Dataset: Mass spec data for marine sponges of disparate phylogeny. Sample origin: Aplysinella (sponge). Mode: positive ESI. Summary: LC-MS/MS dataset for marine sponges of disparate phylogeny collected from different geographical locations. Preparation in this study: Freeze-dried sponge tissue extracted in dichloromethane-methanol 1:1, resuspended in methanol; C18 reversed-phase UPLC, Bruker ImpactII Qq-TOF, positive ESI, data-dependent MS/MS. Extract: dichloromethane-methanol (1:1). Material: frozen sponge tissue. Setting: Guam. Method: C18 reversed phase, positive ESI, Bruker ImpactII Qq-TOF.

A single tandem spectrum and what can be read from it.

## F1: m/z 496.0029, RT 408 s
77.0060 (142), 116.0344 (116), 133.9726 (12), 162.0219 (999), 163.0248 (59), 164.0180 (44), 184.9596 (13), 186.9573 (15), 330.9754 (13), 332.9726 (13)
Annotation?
Candidate ion formulas, none certain: C12H18NO16S2+ 0.19. By mass alone: 116.0344 C4H6NO3+.
